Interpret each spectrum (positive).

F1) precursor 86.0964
53.003 <5>
56.050 <4> = C3H6N+ (C2H6 lost)
56.965 <2>
57.058 <10>
58.065 <17> = C3H8N+ (C2H4 lost)
68.050 <6>
69.034 <18>
69.070 <45> = C5H9+ (NH3 lost)
86.096 <100> = precursor
Likely formula C5H11N ([M+H]+, ion C5H12N+). Eluted at 0.6 min.
Candidates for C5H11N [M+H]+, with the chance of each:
- 6% pentan-2-imine, CCCC(C)=N
- 6% Piperidine, C1CCNCC1
- 88% none of these

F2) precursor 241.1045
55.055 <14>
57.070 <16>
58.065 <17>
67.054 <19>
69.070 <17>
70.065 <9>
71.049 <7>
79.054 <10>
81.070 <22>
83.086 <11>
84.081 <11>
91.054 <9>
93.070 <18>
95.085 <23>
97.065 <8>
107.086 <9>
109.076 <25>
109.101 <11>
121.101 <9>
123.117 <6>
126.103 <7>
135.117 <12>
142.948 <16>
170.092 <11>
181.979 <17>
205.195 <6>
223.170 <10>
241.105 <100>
By mass alone: 170.092 C7H12N3O2+, 126.103 C6H12N3+, 109.101 C8H13+, 109.076 C6H9N2+, 97.065 C6H9O+, 95.085 C7H11+, 91.054 C7H7+, 84.081 C5H10N+, 83.086 C6H11+, 81.070 C6H9+, 79.054 C6H7+, 71.049 C4H7O+, 70.065 C4H8N+, 69.070 C5H9+, 67.054 C5H7+, 58.065 C3H8N+, 57.070 C4H9+, 55.055 C4H7+. Possible markers: 91.054 (benzyl or tropylium), 84.081 (lysine or pipecolate immonium), 70.065 (proline immonium). Candidate ion formulas, none certain: C8H13N6O3+ (77% of fragment height). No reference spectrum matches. Eluted at 0.6 min.

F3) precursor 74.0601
56.050 <85> = C3H6N+ (H2O lost)
57.034 <32> = C3H5O+ (NH3 lost)
57.070 <2>
74.060 <100> = precursor
Likely formula C3H7NO ([M+H]+, ion C3H8NO+). Eluted at 0.5 min.
Candidates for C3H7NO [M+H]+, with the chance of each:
- 32% Aminoacetone, CC(=O)CN
- 68% none of these

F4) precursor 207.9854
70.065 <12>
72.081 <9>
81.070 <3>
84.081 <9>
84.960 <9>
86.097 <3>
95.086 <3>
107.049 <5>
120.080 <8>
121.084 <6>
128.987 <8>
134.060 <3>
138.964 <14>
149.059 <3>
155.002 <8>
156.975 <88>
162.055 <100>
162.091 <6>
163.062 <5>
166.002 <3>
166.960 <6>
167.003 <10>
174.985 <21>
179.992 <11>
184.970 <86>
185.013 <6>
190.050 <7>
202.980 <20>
Likely inorganic or metal-containing ion. This scan alone may not settle the call. Eluted at 0.5 min.

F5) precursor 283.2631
55.055 <62> = C4H7+
57.070 <82> = C4H9+
67.054 <42> = C5H7+
69.070 <100> = C5H9+
71.086 <53> = C5H11+
79.054 <27> = C6H7+
81.070 <63> = C6H9+
83.086 <51> = C6H11+
85.101 <33> = C6H13+ (C12H22O2 lost)
93.070 <42> = C7H9+ (C11H26O2 lost)
95.086 <63> = C7H11+ (C11H24O2 lost)
97.065 <26> = C6H9O+ (C12H26O lost)
97.101 <49> = C7H13+ (C11H22O2 lost)
107.085 <30> = C8H11+ (C10H24O2 lost)
109.101 <38> = C8H13+ (C10H22O2 lost)
111.080 <19> = C7H11O+ (C11H24O lost)
120.966 <45>
121.101 <32> = C9H13+ (C9H22O2 lost)
135.117 <35> = C10H15+ (C8H20O2 lost)
137.046 <44>
149.133 <29> = C11H17+ (C7H18O2 lost)
151.062 <47>
163.148 <18>
185.042 <28>
246.998 <24>
247.242 <39> = C18H31+ (2 H2O lost)
265.008 <64>
265.253 <29> = C18H33O+ (H2O lost)
Ion formula C18H35O2+; adduct and structure open. Eluted at 0.6 min.

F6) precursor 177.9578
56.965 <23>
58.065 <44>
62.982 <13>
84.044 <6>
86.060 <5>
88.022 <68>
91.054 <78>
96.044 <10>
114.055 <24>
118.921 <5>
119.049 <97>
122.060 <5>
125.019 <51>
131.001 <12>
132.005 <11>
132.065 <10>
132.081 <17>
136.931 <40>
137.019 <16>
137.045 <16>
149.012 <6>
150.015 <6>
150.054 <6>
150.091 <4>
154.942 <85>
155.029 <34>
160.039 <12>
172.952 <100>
Formula: undetermined. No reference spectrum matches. Eluted at 0.5 min.

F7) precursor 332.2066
57.070 <11> = C4H9+
70.065 <20> = C4H8N+
71.086 <6> = C5H11+
72.080 <34> = C4H10N+
81.034 <5> = C5H5O+
84.044 <20> = C4H6NO+
84.081 <24> = C5H10N+
86.096 <100> = C5H12N+
93.070 <6> = C7H9+
104.107 <19> = C5H14NO+
113.060 <23> = C6H9O2+
120.065 <5> = C4H10NO3+
129.102 <7>
132.103 <6> = C6H14NO2+
136.062 <34>
148.004 <8>
157.134 <6>
159.028 <77> = C6H7O5+ (C10H23NO lost)
185.165 <6>
185.960 <10>
199.181 <8>
211.997 <25>
227.175 <5>
236.940 <7>
291.070 <21>
314.083 <47>
314.277 <8>
316.158 <5>
Ion formula probably C16H30NO6+. This scan alone may not settle the call. Eluted at 0.5 min.

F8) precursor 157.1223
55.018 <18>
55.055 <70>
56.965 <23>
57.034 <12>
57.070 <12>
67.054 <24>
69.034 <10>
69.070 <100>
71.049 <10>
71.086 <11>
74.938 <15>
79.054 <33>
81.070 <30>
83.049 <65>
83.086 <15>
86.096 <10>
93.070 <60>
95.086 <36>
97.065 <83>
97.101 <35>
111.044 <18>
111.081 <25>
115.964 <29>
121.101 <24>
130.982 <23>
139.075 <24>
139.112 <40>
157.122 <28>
Mass differences fit H2O to 139.112, 2 H2O to 121.101, C2H6O to 111.081, C2H4O2 to 97.101. By mass alone: 139.112 C9H15O+, 111.081 C7H11O+, 97.101 C7H13+, 97.065 C6H9O+, 95.086 C7H11+, 86.096 C5H12N+, 83.086 C6H11+, 83.049 C5H7O+, 81.070 C6H9+, 71.086 C5H11+, 71.049 C4H7O+, 69.070 C5H9+, 69.034 C4H5O+, 67.054 C5H7+, 57.070 C4H9+, 57.034 C3H5O+, 55.055 C4H7+, 55.018 C3H3O+. Formula: undetermined. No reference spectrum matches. Eluted at 0.6 min.

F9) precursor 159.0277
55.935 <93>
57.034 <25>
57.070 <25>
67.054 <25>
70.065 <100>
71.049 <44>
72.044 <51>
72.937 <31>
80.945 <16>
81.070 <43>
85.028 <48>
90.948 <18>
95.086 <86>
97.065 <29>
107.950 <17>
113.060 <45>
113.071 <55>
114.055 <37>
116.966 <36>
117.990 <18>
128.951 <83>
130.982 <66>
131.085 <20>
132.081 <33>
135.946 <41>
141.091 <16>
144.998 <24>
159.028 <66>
Mass differences fit C2H2O3 to 85.028. By mass alone: 85.028 C4H5O2+, 71.049 C4H7O+, 57.034 C3H5O+. Formula: undetermined. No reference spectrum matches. Eluted at 0.6 min.

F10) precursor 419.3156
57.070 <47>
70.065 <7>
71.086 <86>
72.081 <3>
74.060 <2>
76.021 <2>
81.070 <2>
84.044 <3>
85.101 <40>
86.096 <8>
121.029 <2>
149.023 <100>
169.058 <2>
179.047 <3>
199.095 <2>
By mass alone: 86.096 C5H12N+, 85.101 C6H13+, 71.086 C5H11+, 70.065 C4H8N+, 57.070 C4H9+. Formula: undetermined. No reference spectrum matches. Eluted at 0.6 min.

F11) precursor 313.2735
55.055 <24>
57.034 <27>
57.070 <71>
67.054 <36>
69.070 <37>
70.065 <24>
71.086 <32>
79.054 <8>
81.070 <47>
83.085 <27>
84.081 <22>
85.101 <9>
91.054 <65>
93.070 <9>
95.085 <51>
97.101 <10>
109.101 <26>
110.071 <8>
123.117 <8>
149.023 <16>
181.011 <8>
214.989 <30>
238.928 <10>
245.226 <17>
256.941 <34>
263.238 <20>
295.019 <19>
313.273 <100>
By mass alone: 123.117 C9H15+, 110.071 C5H8N3+, 109.101 C8H13+, 97.101 C7H13+, 95.085 C7H11+, 93.070 C7H9+, 91.054 C7H7+, 85.101 C6H13+, 84.081 C5H10N+, 83.085 C6H11+, 81.070 C6H9+, 79.054 C6H7+, 71.086 C5H11+, 70.065 C4H8N+, 69.070 C5H9+, 67.054 C5H7+, 57.070 C4H9+, 57.034 C3H5O+, 55.055 C4H7+. Possible markers: 91.054 (benzyl or tropylium), 84.081 (lysine or pipecolate immonium), 70.065 (proline immonium). Formula: undetermined. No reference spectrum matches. Eluted at 0.6 min.

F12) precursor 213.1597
55.055 <15> = C4H7+ (C7H14N2O2 lost)
57.034 <6> = C3H5O+ (C8H16N2O lost)
57.070 <9> = C4H9+ (C7H12N2O2 lost)
67.054 <15> = C5H7+ (C6H14N2O2 lost)
69.070 <20> = C5H9+ (C6H12N2O2 lost)
70.065 <25> = C4H8N+ (C7H13NO2 lost)
79.054 <13> = C6H7+ (C5H14N2O2 lost)
81.070 <20> = C6H9+ (C5H12N2O2 lost)
83.085 <15> = C6H11+ (C5H10N2O2 lost)
88.076 <53> = C4H10NO+ (C7H11NO lost)
93.070 <16> = C7H9+ (C4H12N2O2 lost)
95.085 <16> = C7H11+ (C4H10N2O2 lost)
97.028 <7> = C5H5O2+ (C6H16N2 lost)
97.065 <8> = C6H9O+ (C5H12N2O lost)
97.101 <7> = C7H13+ (C4H8N2O2 lost)
100.076 <100> = C5H10NO+ (C6H11NO lost)
107.085 <12> = C8H11+ (C3H10N2O2 lost)
109.101 <7> = C8H13+ (C3H8N2O2 lost)
114.091 <80> = C6H12NO+ (C5H9NO lost)
121.101 <8> = C9H13+ (C2H8N2O2 lost)
130.982 <11>
135.117 <10> = C10H15+ (CH6N2O2 lost)
140.967 <6>
156.975 <17>
158.977 <12>
177.164 <6>
182.990 <6>
213.160 <23> = precursor
Ion formula probably C11H21N2O2+. This scan alone may not settle the call. Eluted at 0.6 min.

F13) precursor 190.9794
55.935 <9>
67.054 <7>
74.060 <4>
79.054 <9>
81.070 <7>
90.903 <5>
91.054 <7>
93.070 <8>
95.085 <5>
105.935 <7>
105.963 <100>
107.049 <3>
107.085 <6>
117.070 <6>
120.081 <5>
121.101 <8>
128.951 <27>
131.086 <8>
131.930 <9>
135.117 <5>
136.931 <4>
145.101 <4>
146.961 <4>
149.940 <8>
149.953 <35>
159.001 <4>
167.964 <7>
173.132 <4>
Likely inorganic or metal-containing ion. This scan alone may not settle the call. Eluted at 0.6 min.

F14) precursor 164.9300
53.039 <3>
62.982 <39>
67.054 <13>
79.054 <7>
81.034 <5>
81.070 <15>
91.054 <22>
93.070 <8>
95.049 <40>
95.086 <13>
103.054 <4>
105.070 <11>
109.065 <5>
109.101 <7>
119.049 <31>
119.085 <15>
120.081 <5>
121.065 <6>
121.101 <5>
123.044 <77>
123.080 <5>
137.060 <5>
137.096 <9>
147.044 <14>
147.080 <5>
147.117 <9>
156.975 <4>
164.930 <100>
Formula: undetermined. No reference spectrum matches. Eluted at 0.5 min.

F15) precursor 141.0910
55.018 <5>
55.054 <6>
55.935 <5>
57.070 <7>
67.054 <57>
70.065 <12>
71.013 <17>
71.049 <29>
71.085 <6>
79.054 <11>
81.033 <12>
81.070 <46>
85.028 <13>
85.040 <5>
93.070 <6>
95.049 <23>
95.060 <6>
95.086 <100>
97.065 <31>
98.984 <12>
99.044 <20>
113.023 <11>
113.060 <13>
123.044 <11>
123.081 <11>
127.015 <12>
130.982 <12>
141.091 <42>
Mass differences fit C3H6 to 99.044, CH2O2 to 95.086, C2H6O to 95.049, C2H4O2 to 81.070. By mass alone: 123.081 C8H11O+, 113.060 C6H9O2+, 99.044 C5H7O2+, 97.065 C6H9O+, 95.086 C7H11+, 95.060 C5H7N2+, 95.049 C6H7O+, 93.070 C7H9+, 85.040 C3H5N2O+, 85.028 C4H5O2+, 81.070 C6H9+, 81.033 C5H5O+, 79.054 C6H7+, 71.085 C5H11+, 71.049 C4H7O+, 71.013 C3H3O2+, 70.065 C4H8N+, 67.054 C5H7+, 57.070 C4H9+, 55.054 C4H7+, 55.018 C3H3O+. Formula: undetermined. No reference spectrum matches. Eluted at 0.6 min.

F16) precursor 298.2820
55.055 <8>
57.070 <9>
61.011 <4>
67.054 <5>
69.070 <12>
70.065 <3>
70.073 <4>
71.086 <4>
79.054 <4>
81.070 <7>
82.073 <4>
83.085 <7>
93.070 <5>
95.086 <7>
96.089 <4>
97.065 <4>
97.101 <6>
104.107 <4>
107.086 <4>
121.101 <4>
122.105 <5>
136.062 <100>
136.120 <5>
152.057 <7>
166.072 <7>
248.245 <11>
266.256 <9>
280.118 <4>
Ion formula probably C19H37O2+. The selected precursor is its M+1 isotope peak. Eluted at 0.5 min.

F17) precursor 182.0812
80.945 <10>
91.054 <24> = C7H7+ benzyl/tropylium
95.049 <10> = C6H7O+ (piece *c1ccc(O)cc1)
98.956 <5>
109.065 <1>
112.972 <2>
116.966 <17>
117.990 <1>
118.065 <1>
119.049 <34> = C8H7O+ (CH5NO2 lost)
121.065 <1>
123.044 <45> = C7H7O2+ (C2H5NO lost)
126.987 <1>
130.982 <18>
131.953 <3>
136.076 <100> = C8H10NO+ tyrosine immonium
137.046 <4>
141.003 <5>
144.961 <2>
144.997 <7>
147.044 <16> = C9H7O2+ (H2O + NH3 lost)
150.055 <1>
154.981 <1>
156.997 <5>
158.976 <2>
159.013 <61>
165.055 <39> = C9H9O3+ (NH3 lost)
182.080 <6> = precursor
Likely Tyrosine, NC(Cc1ccc(O)cc1)C(=O)O (C9H11NO3, [M+H]+). Likely class: Carboxylic acids and derivatives. Eluted at 0.5 min.
Candidates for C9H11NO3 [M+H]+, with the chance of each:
- 87% Tyrosine, NC(Cc1ccc(O)cc1)C(=O)O
- 13% none of these

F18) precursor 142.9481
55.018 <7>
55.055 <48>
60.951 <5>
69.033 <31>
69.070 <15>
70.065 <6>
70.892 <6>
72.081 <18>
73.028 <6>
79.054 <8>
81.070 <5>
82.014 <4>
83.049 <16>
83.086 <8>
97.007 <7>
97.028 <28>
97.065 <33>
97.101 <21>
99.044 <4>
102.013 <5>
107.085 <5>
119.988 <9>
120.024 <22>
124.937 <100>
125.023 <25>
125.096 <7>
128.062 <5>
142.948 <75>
Mass differences fit H2O to 124.937. Formula: undetermined. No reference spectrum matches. Eluted at 0.5 min.

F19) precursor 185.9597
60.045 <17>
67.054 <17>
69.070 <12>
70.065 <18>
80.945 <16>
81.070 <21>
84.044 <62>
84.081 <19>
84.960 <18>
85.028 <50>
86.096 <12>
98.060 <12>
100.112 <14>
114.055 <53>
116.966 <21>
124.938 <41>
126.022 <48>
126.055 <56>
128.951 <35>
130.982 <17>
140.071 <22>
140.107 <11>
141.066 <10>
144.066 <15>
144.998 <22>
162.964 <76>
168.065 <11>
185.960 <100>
Formula: undetermined. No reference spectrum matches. Eluted at 0.5 min.

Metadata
Source: Mus musculus
Mass spectrometer: Q Exactive
Study design: Mouse oesophagus tissue extracts from a Chagas disease model, comparing infected and uninfected animals collected at 12 and 89 days.
Preparation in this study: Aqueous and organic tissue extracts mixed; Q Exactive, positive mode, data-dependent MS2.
Extract: aqueous and organic extracts mixed
Method: Q Exactive, positive mode, ddMS2
Material: oesophagus tissue
Dataset: Mice GIMap Oesophagus Positive
